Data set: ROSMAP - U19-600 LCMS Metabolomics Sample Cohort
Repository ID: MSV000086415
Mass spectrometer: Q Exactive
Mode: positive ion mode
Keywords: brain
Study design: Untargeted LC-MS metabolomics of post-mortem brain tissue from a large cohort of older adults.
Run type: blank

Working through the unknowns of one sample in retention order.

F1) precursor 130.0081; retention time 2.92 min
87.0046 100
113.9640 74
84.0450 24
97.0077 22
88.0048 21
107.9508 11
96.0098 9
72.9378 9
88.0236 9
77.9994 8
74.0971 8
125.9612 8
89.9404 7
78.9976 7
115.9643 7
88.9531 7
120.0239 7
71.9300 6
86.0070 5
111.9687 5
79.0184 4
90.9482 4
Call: No annotation.

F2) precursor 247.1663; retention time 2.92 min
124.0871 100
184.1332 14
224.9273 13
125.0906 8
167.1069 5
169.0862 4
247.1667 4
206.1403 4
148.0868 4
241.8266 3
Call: Tentative composition C12H19N6+. Estimated probability 0.57.
Peak assignments: m/z 124.0871 C6H10N3+; m/z 247.1667 precursor

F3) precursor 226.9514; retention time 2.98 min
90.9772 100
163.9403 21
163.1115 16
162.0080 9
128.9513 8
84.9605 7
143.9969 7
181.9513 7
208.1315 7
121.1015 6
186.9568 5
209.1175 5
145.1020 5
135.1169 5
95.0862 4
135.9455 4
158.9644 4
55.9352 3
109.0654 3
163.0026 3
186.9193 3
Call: Reads as salt cluster ion (C3H3O6Na4+). Estimated probability 0.95.
